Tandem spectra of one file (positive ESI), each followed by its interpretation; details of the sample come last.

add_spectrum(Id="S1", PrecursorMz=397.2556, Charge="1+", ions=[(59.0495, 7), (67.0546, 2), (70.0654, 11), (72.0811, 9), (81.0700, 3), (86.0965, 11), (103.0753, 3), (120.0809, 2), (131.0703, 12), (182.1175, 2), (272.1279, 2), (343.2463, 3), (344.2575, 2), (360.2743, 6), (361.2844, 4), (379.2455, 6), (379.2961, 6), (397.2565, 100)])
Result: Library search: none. No confident formula. Losses from the precursor: H2O to 379.2455. By mass alone: 86.0965 C5H12N+, 81.0700 C6H9+, 72.0811 C4H10N+, 70.0654 C4H8N+, 67.0546 C5H7+, 59.0495 C3H7O+. Often a marker: 86.0965 (leucine or isoleucine immonium), 70.0654 (proline immonium); isomers are possible. RT = 189 s

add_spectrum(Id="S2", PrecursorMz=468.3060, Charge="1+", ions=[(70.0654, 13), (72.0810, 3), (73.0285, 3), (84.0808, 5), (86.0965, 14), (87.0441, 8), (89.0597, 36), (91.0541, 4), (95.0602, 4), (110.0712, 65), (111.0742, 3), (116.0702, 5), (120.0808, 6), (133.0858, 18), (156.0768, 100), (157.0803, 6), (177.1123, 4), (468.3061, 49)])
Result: Ion formula probably C24H42N3O6+. A better scan would help confirm this. (p = 0.72). RT = 184 s.
Fragment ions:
  468.3061 precursor
  156.0768 C6H10N3O2+
  116.0702 C5H10NO2+
  110.0712 C5H8N3+
  91.0541 C7H7+
  87.0441 C4H7O2+
  86.0965 C5H12N+
  84.0808 C5H10N+
  70.0654 C4H8N+

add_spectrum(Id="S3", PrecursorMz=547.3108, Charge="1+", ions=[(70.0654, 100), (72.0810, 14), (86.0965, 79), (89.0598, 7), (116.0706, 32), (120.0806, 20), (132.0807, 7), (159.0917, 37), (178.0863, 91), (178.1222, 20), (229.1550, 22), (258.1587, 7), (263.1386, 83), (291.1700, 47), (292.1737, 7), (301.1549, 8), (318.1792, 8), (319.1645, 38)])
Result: Ion C28H43N4O7+, likely [M+H]+ of C28H42N4O7; structure open. A better scan would help confirm this. (p = 0.88). RT = 183 s.
Fragment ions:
  319.1645 C17H23N2O4+
  318.1792 C17H24N3O3+
  301.1549 C17H21N2O3+
  291.1700 C16H23N2O3+
  263.1386 C14H19N2O3+
  258.1587 C15H20N3O+
  229.1550 C11H21N2O3+
  178.1222 C11H16NO+
  178.0863 C10H12NO2+
  159.0917 C10H11N2+
  132.0807 C9H10N+
  116.0706 C5H10NO2+
  86.0965 C5H12N+
  72.0810 C4H10N+
  70.0654 C4H8N+

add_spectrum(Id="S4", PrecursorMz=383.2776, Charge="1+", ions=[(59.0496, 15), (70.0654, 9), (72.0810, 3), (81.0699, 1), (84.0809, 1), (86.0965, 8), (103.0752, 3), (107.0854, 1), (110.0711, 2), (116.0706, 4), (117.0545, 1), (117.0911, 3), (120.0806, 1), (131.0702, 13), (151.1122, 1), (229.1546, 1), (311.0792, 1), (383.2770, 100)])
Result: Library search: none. No confident formula. By mass alone: 151.1122 C10H15O+, 117.0545 C5H9O3+, 116.0706 C5H10NO2+, 107.0854 C8H11+, 86.0965 C5H12N+, 84.0809 C5H10N+, 81.0699 C6H9+, 72.0810 C4H10N+, 70.0654 C4H8N+, 59.0496 C3H7O+. Often a marker: 70.0654 (proline immonium); isomers are possible. RT = 187 s

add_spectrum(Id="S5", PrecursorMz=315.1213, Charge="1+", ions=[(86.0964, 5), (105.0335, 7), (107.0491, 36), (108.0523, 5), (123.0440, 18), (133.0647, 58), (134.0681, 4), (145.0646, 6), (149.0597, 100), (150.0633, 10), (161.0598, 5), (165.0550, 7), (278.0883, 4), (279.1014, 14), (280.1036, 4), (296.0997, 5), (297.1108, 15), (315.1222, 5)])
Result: Ion C18H19O5+, likely [M+H]+ of C18H18O5; structure open. (p = 0.97). RT = 182 s.
Fragment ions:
  315.1222 precursor
  297.1108 C18H17O4+ (loss of H2O)
  279.1014 C18H15O3+ (loss of 2 H2O)
  165.0550 C9H9O3+ (loss of C9H10O2)
  161.0598 C10H9O2+ (loss of C8H10O3)
  149.0597 C9H9O2+ (loss of C9H10O3)
  145.0646 C10H9O+ (loss of C8H10O4)
  133.0647 C9H9O+ (loss of C9H10O4)
  123.0440 C7H7O2+ (loss of C11H12O3)
  107.0491 C7H7O+
  105.0335 C7H5O+
Chance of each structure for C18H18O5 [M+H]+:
  4-Hydroxyenterolactone, O=C1OCC(Cc2cccc(O)c2)C1Cc1ccc(O)c(O)c1: 0.23
  4'-Hydroxyenterolactone, O=C1OCC(Cc2ccc(O)c(O)c2)C1Cc1cccc(O)c1: 0.20
  5-Hydroxyenterolactone, O=C1OCC(Cc2cccc(O)c2)C1Cc1cc(O)cc(O)c1: 0.06
  2'-Hydroxyenterolactone, O=C1OCC(Cc2cccc(O)c2O)C1Cc1cccc(O)c1: 0.05
  not listed: 0.46

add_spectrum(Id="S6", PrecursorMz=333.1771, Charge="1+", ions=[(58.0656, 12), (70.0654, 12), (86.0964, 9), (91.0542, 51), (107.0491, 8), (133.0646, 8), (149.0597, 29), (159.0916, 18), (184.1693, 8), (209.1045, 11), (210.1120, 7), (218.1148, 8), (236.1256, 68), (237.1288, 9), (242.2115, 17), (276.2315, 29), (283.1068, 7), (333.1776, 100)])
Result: Ion C16H26N2NaO4+, likely [M+Na]+ of C16H26N2O4; structure open. A better scan would help confirm this. (p = 0.81). RT = 182 s.
Fragment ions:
  333.1776 precursor
  236.1256 C11H19NNaO3+ (loss of C5H7NO)
  218.1148 C11H17NNaO2+ (loss of C5H9NO2)
  210.1120 C11H16NO3+ (loss of C5H10NNaO)
  209.1045 C11H15NO3+•
  184.1693 C11H22NO+ (loss of C5H4NNaO3)
  159.0916 C10H11N2+ (loss of C6H15NaO4)
  149.0597 C9H9O2+ (loss of C7H17N2NaO2)
  133.0646 C9H9O+
  107.0491 C7H7O+
  91.0542 C7H7+
  86.0964 C5H12N+
  70.0654 C4H8N+
  58.0656 C3H8N+

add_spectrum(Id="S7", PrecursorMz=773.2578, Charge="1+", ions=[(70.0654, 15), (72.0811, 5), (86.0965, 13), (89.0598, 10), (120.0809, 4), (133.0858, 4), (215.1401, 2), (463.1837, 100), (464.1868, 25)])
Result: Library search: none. No confident formula. By mass alone: 89.0598 C4H9O2+, 86.0965 C5H12N+, 70.0654 C4H8N+. Often a marker: 70.0654 (proline immonium); isomers are possible. RT = 187 s

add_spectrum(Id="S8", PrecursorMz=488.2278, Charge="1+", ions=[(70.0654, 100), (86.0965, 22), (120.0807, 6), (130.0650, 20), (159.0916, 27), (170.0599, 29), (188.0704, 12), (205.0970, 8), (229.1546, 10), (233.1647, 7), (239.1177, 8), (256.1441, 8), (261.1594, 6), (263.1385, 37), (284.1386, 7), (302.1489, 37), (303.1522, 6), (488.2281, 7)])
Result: Likely NC(Cc1c[nH]c2ccccc12)C(=O)N1CCCC1C(=O)NC(Cc1c[nH]c2ccccc12)C(=O)O or a close isomer (C27H29N5O4, [M+H]+). (p = 0.73). RT = 183 s.
Fragment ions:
  488.2281 precursor
  302.1489 C16H20N3O3+ (loss of C11H10N2O)
  284.1386 C16H18N3O2+
  263.1385 C14H19N2O3+
  261.1594 C15H21N2O2+
  256.1441 C15H18N3O+
  239.1177 C15H15N2O+
  233.1647 C14H21N2O+
  229.1546 C11H21N2O3+
  205.0970 C11H13N2O2+
  188.0704 C11H10NO2+
  170.0599 C11H8NO+
  159.0916 C10H11N2+
  130.0650 C9H8N+
  86.0965 C5H12N+
  70.0654 C4H8N+
Chance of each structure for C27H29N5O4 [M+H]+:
  NC(Cc1c[nH]c2ccccc12)C(=O)N1CCCC1C(=O)NC(Cc1c[nH]c2ccccc12)C(=O)O: 0.73
  not listed: 0.27

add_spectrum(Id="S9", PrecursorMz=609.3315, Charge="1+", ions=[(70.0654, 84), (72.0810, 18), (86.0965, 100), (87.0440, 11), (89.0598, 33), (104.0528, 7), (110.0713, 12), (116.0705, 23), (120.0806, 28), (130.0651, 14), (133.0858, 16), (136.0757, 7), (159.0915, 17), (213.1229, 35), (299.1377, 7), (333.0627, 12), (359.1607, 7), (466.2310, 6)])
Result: Ion formula probably C33H45N4O7+. A better scan would help confirm this. (p = 0.73). RT = 185 s.
Fragment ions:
  466.2310 C26H32N3O5+ (loss of C7H13NO2)
  359.1607 C19H23N2O5+
  333.0627 C17H9N4O4+
  299.1377 C17H19N2O3+
  213.1229 C10H17N2O3+
  159.0915 C10H11N2+
  136.0757 C8H10NO+
  130.0651 C9H8N+
  116.0705 C5H10NO2+
  110.0713 C5H8N3+
  87.0440 C4H7O2+
  86.0965 C5H12N+
  72.0810 C4H10N+
  70.0654 C4H8N+

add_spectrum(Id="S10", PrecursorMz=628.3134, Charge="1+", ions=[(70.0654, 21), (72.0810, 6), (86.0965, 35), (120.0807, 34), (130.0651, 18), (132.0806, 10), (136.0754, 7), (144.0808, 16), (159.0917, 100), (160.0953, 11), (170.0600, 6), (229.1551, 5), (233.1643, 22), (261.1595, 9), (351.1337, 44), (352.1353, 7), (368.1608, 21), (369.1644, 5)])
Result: Ion C35H42N5O6+, likely [M+H]+ of C35H41N5O6; structure open. (p = 0.79). RT = 189 s.
Fragment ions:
  368.1608 C20H22N3O4+
  351.1337 C20H19N2O4+
  261.1595 C15H21N2O2+
  233.1643 C14H21N2O+
  229.1551 C11H21N2O3+
  170.0600 C11H8NO+
  159.0917 C10H11N2+
  144.0808 C10H10N+
  136.0754 C8H10NO+
  132.0806 C9H10N+
  130.0651 C9H8N+
  86.0965 C5H12N+
  72.0810 C4H10N+
  70.0654 C4H8N+

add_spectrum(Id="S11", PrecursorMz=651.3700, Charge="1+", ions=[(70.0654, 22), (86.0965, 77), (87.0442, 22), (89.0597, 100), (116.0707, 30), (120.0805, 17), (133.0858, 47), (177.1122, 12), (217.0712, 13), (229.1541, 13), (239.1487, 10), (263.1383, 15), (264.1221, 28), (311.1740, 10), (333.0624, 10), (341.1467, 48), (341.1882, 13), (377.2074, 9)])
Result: Ion formula probably C29H52N6NaO9+. Another ion of the same compound would help confirm this. (p = 0.63). RT = 184 s.
Fragment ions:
  377.2074 C20H29N2O5+
  229.1541 C11H21N2O3+
  133.0858 C6H13O3+
  116.0707 C5H10NO2+
  89.0597 C4H9O2+
  87.0442 C4H7O2+
  86.0965 C5H12N+
  70.0654 C4H8N+

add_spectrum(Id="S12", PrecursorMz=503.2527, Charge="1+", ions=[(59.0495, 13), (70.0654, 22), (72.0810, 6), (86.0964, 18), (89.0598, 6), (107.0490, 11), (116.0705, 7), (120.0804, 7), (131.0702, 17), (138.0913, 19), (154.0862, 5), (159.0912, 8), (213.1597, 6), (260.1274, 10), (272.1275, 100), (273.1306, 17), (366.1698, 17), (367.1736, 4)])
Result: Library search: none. No confident formula. By mass alone: 159.0912 C10H11N2+, 116.0705 C5H10NO2+, 89.0598 C4H9O2+, 86.0964 C5H12N+, 72.0810 C4H10N+, 70.0654 C4H8N+, 59.0495 C3H7O+. Often a marker: 86.0964 (leucine or isoleucine immonium), 70.0654 (proline immonium); isomers are possible. RT = 184 s

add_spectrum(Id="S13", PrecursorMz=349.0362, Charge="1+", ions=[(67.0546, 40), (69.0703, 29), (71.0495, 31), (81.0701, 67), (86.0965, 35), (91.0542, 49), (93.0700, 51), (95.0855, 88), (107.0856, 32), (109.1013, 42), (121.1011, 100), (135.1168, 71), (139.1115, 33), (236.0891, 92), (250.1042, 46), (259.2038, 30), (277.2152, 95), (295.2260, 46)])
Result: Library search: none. No confident formula. By mass alone: 135.1168 C10H15+, 121.1011 C9H13+, 109.1013 C8H13+, 107.0856 C8H11+, 95.0855 C7H11+, 93.0700 C7H9+, 91.0542 C7H7+, 86.0965 C5H12N+, 81.0701 C6H9+, 69.0703 C5H9+, 67.0546 C5H7+. Often a marker: 91.0542 (benzyl or tropylium), 86.0965 (leucine or isoleucine immonium); isomers are possible. RT = 186 s

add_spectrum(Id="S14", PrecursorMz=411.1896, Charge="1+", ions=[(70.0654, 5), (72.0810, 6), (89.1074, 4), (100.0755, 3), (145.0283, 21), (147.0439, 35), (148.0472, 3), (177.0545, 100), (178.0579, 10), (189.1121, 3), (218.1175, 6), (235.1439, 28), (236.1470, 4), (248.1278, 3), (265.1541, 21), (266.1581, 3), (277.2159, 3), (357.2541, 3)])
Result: Likely COc1cc(C=CC(=O)NCCCCNC(=O)C=Cc2ccc(O)cc2)ccc1O (C23H26N2O5, [M+H]+). Class: Cinnamic acids and derivatives. (p = 0.71). RT = 188 s.
Fragment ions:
  265.1541 C14H21N2O3+ (loss of C9H6O2)
  235.1439 C13H19N2O2+ (*NCCCCNC(=O)C=Cc1ccc(O)cc1)
  218.1175 C13H16NO2+ (*CCCCNC(=O)C=Cc1ccc(O)cc1)
  177.0545 C10H9O3+ feruloyl acylium
  147.0439 C9H7O2+ coumaroyl acylium
  145.0283 C9H5O2+
  72.0810 C4H10N+
  70.0654 C4H8N+
Chance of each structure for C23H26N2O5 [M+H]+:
  COc1cc(C=CC(=O)NCCCCNC(=O)C=Cc2ccc(O)cc2)ccc1O: 0.71
  Coumaroyl feruloylputrescine, COc1cc(C=CC(=O)N(CCCCN)C(=O)C=Cc2ccc(O)cc2)ccc1O: 0.04
  not listed: 0.25

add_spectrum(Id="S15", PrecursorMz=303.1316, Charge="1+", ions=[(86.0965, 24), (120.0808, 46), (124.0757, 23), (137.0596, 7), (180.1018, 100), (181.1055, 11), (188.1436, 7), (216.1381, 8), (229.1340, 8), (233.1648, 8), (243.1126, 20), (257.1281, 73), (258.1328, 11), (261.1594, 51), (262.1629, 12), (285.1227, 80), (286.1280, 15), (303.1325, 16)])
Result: Ion formula probably C16H19N2O4+. A better scan would help confirm this. (p = 0.67). RT = 183 s.
Fragment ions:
  303.1325 precursor
  285.1227 C16H17N2O3+ (loss of H2O)
  257.1281 C15H17N2O2+ (loss of CH2O2)
  243.1126 C14H15N2O2+ (loss of C2H4O2)
  229.1340 C14H17N2O+ (loss of C2H2O3)
  216.1381 C14H18NO+ (loss of C2HNO3)
  188.1436 C13H18N+ (loss of C3HNO4)
  180.1018 C10H14NO2+ (loss of C6H5NO2)
  137.0596 C8H9O2+ (loss of C8H10N2O2)
  124.0757 C7H10NO+ (loss of C9H9NO3)
  86.0965 C5H12N+

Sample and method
Organism: Mus musculus
MS platform: Q Exactive
Strain: C57BL/6N
Material: feces
Method: C18 UHPLC, Q Exactive, positive mode
Title: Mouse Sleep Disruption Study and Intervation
